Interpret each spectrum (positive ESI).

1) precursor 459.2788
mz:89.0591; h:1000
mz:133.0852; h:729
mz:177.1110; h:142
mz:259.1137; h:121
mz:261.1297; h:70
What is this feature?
Likely decaethylene glycol, OCCOCCOCCOCCOCCOCCOCCOCCOCCOCCO (C20H42O11, [M+H]+). Estimated probability 0.81. tR 5.5 min.
Annotated peaks: 89.0591 C4H9O2+ (piece *CCOCCO)
Structure candidates for C20H42O11 [M+H]+, most likely first: 0.81 decaethylene glycol, OCCOCCOCCOCCOCCOCCOCCOCCOCCOCCO | 0.19 none of these

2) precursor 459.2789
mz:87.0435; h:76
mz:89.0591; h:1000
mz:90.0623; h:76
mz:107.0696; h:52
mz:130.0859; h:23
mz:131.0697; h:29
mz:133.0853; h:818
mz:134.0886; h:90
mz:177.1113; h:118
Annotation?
Likely decaethylene glycol, OCCOCCOCCOCCOCCOCCOCCOCCOCCOCCO (C20H42O11, [M+H]+). Estimated probability 0.71. tR 5.7 min.
Annotated peaks: 87.0435 C4H7O2+ | 89.0591 C4H9O2+ (piece *CCOCCO) | 107.0696 C4H11O3+ (piece *OCCOCCO)
Structure candidates for C20H42O11 [M+H]+, most likely first: 0.71 decaethylene glycol, OCCOCCOCCOCCOCCOCCOCCOCCOCCOCCO | 0.29 none of these

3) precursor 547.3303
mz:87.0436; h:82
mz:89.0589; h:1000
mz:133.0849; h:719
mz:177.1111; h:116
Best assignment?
Likely dodecaethylene glycol, OCCOCCOCCOCCOCCOCCOCCOCCOCCOCCOCCOCCO (C24H50O13, [M+H]+). Class: Organooxygen compounds. Estimated probability 0.84. tR 6.0 min.
Annotated peaks: 87.0436 C4H7O2+ | 89.0589 C4H9O2+ (piece *CCOCCO)
Structure candidates for C24H50O13 [M+H]+, most likely first: 0.84 dodecaethylene glycol, OCCOCCOCCOCCOCCOCCOCCOCCOCCOCCOCCOCCO | 0.16 none of these

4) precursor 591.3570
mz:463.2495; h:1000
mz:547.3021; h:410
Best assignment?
Ion formula C26H55O14+; adduct and structure open. A better scan would help confirm this. tR 5.6 min.

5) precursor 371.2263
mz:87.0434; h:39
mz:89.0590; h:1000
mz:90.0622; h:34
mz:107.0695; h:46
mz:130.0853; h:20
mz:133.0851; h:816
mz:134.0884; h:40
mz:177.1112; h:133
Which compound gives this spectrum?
[M+H]+ of C16H34O9; best candidate, uncertain: Octaethylene glycol, OCCOCCOCCOCCOCCOCCOCCOCCO. Class: Organooxygen compounds. Estimated probability 0.57. tR 6.2 min.
Annotated peaks: 89.0590 C4H9O2+ | 107.0695 C4H11O3+
Structure candidates for C16H34O9 [M+H]+, most likely first: 0.57 Octaethylene glycol, OCCOCCOCCOCCOCCOCCOCCOCCO | 0.43 none of these

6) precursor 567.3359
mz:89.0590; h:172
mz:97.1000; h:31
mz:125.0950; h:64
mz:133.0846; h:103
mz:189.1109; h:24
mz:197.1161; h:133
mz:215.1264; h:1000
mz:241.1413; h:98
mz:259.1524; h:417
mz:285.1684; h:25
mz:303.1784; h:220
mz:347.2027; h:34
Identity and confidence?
Ion C27H51O12+, likely [M+H]+ of C27H50O12; structure open. Estimated probability 0.81. tR 6.0 min.
Annotated peaks: 89.0590 C4H9O2+ | 125.0950 C8H13O+ | 197.1161 C11H17O3+ | 215.1264 C11H19O4+ | 241.1413 C13H21O4+ | 259.1524 C13H23O5+ | 303.1784 C15H27O6+

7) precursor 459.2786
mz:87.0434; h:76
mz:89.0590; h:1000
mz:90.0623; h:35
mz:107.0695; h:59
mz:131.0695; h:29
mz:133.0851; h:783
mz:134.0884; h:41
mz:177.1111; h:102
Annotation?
Likely decaethylene glycol, OCCOCCOCCOCCOCCOCCOCCOCCOCCOCCO (C20H42O11, [M+H]+). Estimated probability 0.72. tR 4.7 min.
Annotated peaks: 87.0434 C4H7O2+ | 89.0590 C4H9O2+ (piece *CCOCCO) | 107.0695 C4H11O3+ (piece *OCCOCCO)
Structure candidates for C20H42O11 [M+H]+, most likely first: 0.72 decaethylene glycol, OCCOCCOCCOCCOCCOCCOCCOCCOCCOCCO | 0.28 none of these

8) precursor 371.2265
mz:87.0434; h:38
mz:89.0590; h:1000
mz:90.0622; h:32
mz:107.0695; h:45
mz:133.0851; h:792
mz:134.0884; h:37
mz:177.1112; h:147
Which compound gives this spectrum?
[M+H]+ of C16H34O9; best candidate, uncertain: Octaethylene glycol, OCCOCCOCCOCCOCCOCCOCCOCCO. Estimated probability 0.57. tR 5.7 min.
Annotated peaks: 89.0590 C4H9O2+ | 107.0695 C4H11O3+
Structure candidates for C16H34O9 [M+H]+, most likely first: 0.57 Octaethylene glycol, OCCOCCOCCOCCOCCOCCOCCOCCO | 0.43 none of these

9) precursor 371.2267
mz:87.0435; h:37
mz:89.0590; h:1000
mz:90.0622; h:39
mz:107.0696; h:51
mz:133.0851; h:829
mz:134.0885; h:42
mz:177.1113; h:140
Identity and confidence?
[M+H]+ of C16H34O9; best candidate, uncertain: Octaethylene glycol, OCCOCCOCCOCCOCCOCCOCCOCCO. Estimated probability 0.57. tR 5.9 min.
Annotated peaks: 89.0590 C4H9O2+ | 107.0696 C4H11O3+
Structure candidates for C16H34O9 [M+H]+, most likely first: 0.57 Octaethylene glycol, OCCOCCOCCOCCOCCOCCOCCOCCO | 0.43 none of these

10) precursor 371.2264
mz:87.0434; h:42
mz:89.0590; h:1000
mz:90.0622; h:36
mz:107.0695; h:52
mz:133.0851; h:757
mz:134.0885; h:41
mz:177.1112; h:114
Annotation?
[M+H]+ of C16H34O9; best candidate, uncertain: Octaethylene glycol, OCCOCCOCCOCCOCCOCCOCCOCCO. Estimated probability 0.57. tR 5.2 min.
Annotated peaks: 87.0434 C4H7O2+ | 89.0590 C4H9O2+ | 107.0695 C4H11O3+
Structure candidates for C16H34O9 [M+H]+, most likely first: 0.57 Octaethylene glycol, OCCOCCOCCOCCOCCOCCOCCOCCO | 0.43 none of these

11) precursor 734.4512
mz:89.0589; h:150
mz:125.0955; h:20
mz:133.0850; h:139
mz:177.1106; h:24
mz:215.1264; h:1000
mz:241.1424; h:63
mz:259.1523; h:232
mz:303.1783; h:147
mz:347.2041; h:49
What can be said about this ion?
Ion C33H68NO16+, likely [M+NH4]+ of C33H64O16; structure open. Estimated probability 0.87. tR 6.2 min.
Annotated peaks: 89.0589 C4H9O2+ | 215.1264 C11H19O4+ | 241.1424 C13H21O4+ | 259.1523 C13H23O5+ | 303.1783 C15H27O6+ | 347.2041 C17H31O7+

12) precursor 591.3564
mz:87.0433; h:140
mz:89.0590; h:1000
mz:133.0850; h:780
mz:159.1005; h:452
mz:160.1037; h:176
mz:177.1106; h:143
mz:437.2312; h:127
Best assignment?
Likely HO-PEG13-OH, OCCOCCOCCOCCOCCOCCOCCOCCOCCOCCOCCOCCOCCO or a close isomer (C26H54O14, [M+H]+). Class: Organooxygen compounds. Estimated probability 0.80. tR 6.2 min.
Annotated peaks: 87.0433 C4H7O2+ | 89.0590 C4H9O2+ | 159.1005 C8H15O3+
Structure candidates for C26H54O14 [M+H]+, most likely first: 0.47 HO-PEG13-OH, OCCOCCOCCOCCOCCOCCOCCOCCOCCOCCOCCOCCOCCO | 0.53 none of these

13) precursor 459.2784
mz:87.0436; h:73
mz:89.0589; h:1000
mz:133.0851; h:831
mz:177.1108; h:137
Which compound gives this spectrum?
Likely decaethylene glycol, OCCOCCOCCOCCOCCOCCOCCOCCOCCOCCO (C20H42O11, [M+H]+). Estimated probability 0.72. tR 6.2 min.
Annotated peaks: 87.0436 C4H7O2+ | 89.0589 C4H9O2+ (piece *CCOCCO)
Structure candidates for C20H42O11 [M+H]+, most likely first: 0.72 decaethylene glycol, OCCOCCOCCOCCOCCOCCOCCOCCOCCOCCO | 0.28 none of these

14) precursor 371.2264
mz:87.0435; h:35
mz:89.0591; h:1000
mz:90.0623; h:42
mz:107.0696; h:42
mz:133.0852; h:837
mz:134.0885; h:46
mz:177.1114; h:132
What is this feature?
[M+H]+ of C16H34O9; best candidate, uncertain: Octaethylene glycol, OCCOCCOCCOCCOCCOCCOCCOCCO. Class: Organooxygen compounds. Estimated probability 0.57. tR 5.7 min.
Annotated peaks: 89.0591 C4H9O2+ | 107.0696 C4H11O3+
Structure candidates for C16H34O9 [M+H]+, most likely first: 0.57 Octaethylene glycol, OCCOCCOCCOCCOCCOCCOCCOCCO | 0.43 none of these

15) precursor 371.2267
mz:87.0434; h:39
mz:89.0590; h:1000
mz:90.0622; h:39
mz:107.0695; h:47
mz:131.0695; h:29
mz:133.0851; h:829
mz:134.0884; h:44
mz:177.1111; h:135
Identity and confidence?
[M+H]+ of C16H34O9; best candidate, uncertain: Octaethylene glycol, OCCOCCOCCOCCOCCOCCOCCOCCO. Estimated probability 0.57. tR 5.0 min.
Annotated peaks: 89.0590 C4H9O2+ | 107.0695 C4H11O3+
Structure candidates for C16H34O9 [M+H]+, most likely first: 0.57 Octaethylene glycol, OCCOCCOCCOCCOCCOCCOCCOCCO | 0.43 none of these

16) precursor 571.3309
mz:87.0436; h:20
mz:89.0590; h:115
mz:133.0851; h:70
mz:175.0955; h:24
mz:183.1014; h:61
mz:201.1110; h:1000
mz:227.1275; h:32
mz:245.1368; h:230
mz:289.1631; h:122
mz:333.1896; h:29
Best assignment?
Ion formula probably C26H51O13+. Estimated probability 0.84. tR 5.5 min.
Annotated peaks: 89.0590 C4H9O2+ | 201.1110 C10H17O4+ | 245.1368 C12H21O5+ | 289.1631 C14H25O6+

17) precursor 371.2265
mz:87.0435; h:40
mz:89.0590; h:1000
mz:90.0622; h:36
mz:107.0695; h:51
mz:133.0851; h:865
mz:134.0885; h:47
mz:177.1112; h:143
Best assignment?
[M+H]+ of C16H34O9; best candidate, uncertain: Octaethylene glycol, OCCOCCOCCOCCOCCOCCOCCOCCO. Estimated probability 0.57. tR 5.4 min.
Annotated peaks: 89.0590 C4H9O2+ | 107.0695 C4H11O3+
Structure candidates for C16H34O9 [M+H]+, most likely first: 0.57 Octaethylene glycol, OCCOCCOCCOCCOCCOCCOCCOCCO | 0.43 none of these

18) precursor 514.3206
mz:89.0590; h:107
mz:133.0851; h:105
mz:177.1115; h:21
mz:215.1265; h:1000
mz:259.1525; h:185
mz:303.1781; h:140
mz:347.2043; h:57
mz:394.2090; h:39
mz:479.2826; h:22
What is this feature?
Ion C23H48NO11+, likely [M+NH4]+ of C23H44O11; structure open. Estimated probability 0.88. tR 5.9 min.
Annotated peaks: 89.0590 C4H9O2+ | 215.1265 C11H19O4+ | 259.1525 C13H23O5+
Structure candidates for C23H44O11 [M+NH4]+, most likely first: 0.15 O=C(O)CCCCCCCC(=O)OCCOCCOCCOCCOCCOCCOCCO (in silico) | 0.07 O=C(CCCCCCCC(=O)OCCOCCOCCOCCO)OCCOCCOCCO (in silico) | 0.78 none of these

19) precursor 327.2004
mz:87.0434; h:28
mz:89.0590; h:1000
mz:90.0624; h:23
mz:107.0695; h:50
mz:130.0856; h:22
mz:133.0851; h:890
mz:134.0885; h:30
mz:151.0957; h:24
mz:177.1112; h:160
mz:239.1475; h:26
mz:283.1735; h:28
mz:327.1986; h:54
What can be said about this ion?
Likely heptaethylene glycol, OCCOCCOCCOCCOCCOCCOCCO or a close isomer (C14H30O8, [M+H]+). Estimated probability 0.80. tR 6.0 min.
Annotated peaks: 89.0590 C4H9O2+ | 107.0695 C4H11O3+ | 327.1986 precursor
Structure candidates for C14H30O8 [M+H]+, most likely first: 0.43 heptaethylene glycol, OCCOCCOCCOCCOCCOCCOCCO | 0.57 none of these

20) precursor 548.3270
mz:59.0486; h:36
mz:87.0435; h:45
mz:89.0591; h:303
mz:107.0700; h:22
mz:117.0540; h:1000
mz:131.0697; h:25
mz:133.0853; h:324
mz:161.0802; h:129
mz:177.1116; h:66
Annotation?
Likely COC(=O)COCCOCCOCCOCCOCCOCCOCCOCCOCCOCCO (C23H46O13, [M+NH4]+). Class: Carboxylic acids and derivatives. Estimated probability 0.73. tR 4.5 min.
Annotated peaks: 87.0435 C4H7O2+ | 89.0591 C4H9O2+ (piece *CCOCCO) | 117.0540 C5H9O3+ | 161.0802 C7H13O4+
Structure candidates for C23H46O13 [M+NH4]+, most likely first: 0.73 COC(=O)COCCOCCOCCOCCOCCOCCOCCOCCOCCOCCO | 0.04 O=C(O)CCOCCOCCOCCOCCOCCOCCOCCOCCOCCOCCO | 0.23 none of these

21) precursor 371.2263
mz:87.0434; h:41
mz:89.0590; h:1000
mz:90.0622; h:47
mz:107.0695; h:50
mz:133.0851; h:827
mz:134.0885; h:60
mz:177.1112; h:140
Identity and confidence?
[M+H]+ of C16H34O9; best candidate, uncertain: Octaethylene glycol, OCCOCCOCCOCCOCCOCCOCCOCCO. Estimated probability 0.57. tR 5.9 min.
Annotated peaks: 87.0434 C4H7O2+ | 89.0590 C4H9O2+ | 107.0695 C4H11O3+
Structure candidates for C16H34O9 [M+H]+, most likely first: 0.57 Octaethylene glycol, OCCOCCOCCOCCOCCOCCOCCOCCO | 0.43 none of these

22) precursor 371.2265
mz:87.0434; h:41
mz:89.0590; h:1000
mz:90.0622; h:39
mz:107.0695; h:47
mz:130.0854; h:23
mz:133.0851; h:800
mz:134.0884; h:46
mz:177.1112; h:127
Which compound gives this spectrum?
[M+H]+ of C16H34O9; best candidate, uncertain: Octaethylene glycol, OCCOCCOCCOCCOCCOCCOCCOCCO. Estimated probability 0.57. tR 5.2 min.
Annotated peaks: 87.0434 C4H7O2+ | 89.0590 C4H9O2+ | 107.0695 C4H11O3+
Structure candidates for C16H34O9 [M+H]+, most likely first: 0.57 Octaethylene glycol, OCCOCCOCCOCCOCCOCCOCCOCCO | 0.43 none of these

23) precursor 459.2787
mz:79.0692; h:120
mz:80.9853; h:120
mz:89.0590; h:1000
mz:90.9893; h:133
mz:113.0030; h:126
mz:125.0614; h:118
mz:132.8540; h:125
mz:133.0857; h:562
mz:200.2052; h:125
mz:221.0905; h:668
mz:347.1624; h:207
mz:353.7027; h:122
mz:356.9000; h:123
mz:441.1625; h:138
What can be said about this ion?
Likely decaethylene glycol, OCCOCCOCCOCCOCCOCCOCCOCCOCCOCCO (C20H42O11, [M+H]+). tR 4.9 min.

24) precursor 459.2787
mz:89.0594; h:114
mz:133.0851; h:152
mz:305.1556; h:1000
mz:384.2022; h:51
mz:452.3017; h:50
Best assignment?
Ion formula probably C20H43O11+. A better scan would help confirm this. tR 5.3 min.

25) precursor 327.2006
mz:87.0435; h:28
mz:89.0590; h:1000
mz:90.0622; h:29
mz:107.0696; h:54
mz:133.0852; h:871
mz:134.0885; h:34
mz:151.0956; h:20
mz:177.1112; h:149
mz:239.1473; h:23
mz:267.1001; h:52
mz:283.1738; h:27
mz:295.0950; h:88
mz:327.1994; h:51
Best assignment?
Likely heptaethylene glycol, OCCOCCOCCOCCOCCOCCOCCO or a close isomer (C14H30O8, [M+H]+). Estimated probability 0.81. tR 5.8 min.
Annotated peaks: 89.0590 C4H9O2+ | 107.0696 C4H11O3+ | 327.1994 precursor
Structure candidates for C14H30O8 [M+H]+, most likely first: 0.43 heptaethylene glycol, OCCOCCOCCOCCOCCOCCOCCO | 0.57 none of these

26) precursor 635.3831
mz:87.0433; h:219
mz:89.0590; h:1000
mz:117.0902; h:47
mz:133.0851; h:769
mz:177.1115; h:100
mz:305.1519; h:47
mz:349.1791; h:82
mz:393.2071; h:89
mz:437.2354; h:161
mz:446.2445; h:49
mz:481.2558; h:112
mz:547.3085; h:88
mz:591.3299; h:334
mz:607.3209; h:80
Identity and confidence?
Likely HO-PEG14-OH, OCCOCCOCCOCCOCCOCCOCCOCCOCCOCCOCCOCCOCCOCCO or a close isomer (C28H58O15, [M+H]+). Class: Organooxygen compounds. Estimated probability 0.77. tR 5.6 min.
Annotated peaks: 87.0433 C4H7O2+ | 89.0590 C4H9O2+ | 117.0902 C6H13O2+ | 305.1519 C21H21O2+ | 547.3085 C27H47O11+ (loss of CH12O4)
Structure candidates for C28H58O15 [M+H]+, most likely first: 0.39 HO-PEG14-OH, OCCOCCOCCOCCOCCOCCOCCOCCOCCOCCOCCOCCOCCOCCO | 0.61 none of these

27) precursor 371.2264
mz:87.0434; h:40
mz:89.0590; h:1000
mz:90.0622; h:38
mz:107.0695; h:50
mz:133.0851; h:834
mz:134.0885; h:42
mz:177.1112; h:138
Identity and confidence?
[M+H]+ of C16H34O9; best candidate, uncertain: Octaethylene glycol, OCCOCCOCCOCCOCCOCCOCCOCCO. Class: Organooxygen compounds. Estimated probability 0.57. tR 5.0 min.
Annotated peaks: 89.0590 C4H9O2+ | 107.0695 C4H11O3+
Structure candidates for C16H34O9 [M+H]+, most likely first: 0.57 Octaethylene glycol, OCCOCCOCCOCCOCCOCCOCCOCCO | 0.43 none of these

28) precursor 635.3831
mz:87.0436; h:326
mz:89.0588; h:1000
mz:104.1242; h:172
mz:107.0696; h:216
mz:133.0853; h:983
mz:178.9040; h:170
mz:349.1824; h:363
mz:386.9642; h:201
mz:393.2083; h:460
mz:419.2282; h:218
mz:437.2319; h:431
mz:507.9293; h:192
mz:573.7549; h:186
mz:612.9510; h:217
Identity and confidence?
Likely HO-PEG14-OH, OCCOCCOCCOCCOCCOCCOCCOCCOCCOCCOCCOCCOCCOCCO (C28H58O15, [M+H]+). tR 5.2 min.

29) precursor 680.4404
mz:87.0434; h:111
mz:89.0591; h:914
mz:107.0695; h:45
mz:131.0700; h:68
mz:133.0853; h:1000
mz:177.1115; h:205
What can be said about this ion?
Ion C30H66NO15+, likely [M+NH4]+ of C30H62O15; structure open. Class: Organooxygen compounds. Estimated probability 0.87. tR 4.3 min.
Annotated peaks: 87.0434 C4H7O2+ | 89.0591 C4H9O2+ | 107.0695 C4H11O3+ | 131.0700 C6H11O3+
Structure candidates for C30H62O15 [M+NH4]+, most likely first: 0.43 CCOCCOCCOCCOCCOCCOCCOCCOCCOCCOCCOCCOCCOCCOCCO | 0.17 OCCOCCOCCOCCOCCOCCOCCCCOCCOCCOCCOCCOCCOCCOCCO | 0.40 none of these

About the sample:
Source given for the study: environmental samples
Instrument: LTQ Orbitrap Elite
Run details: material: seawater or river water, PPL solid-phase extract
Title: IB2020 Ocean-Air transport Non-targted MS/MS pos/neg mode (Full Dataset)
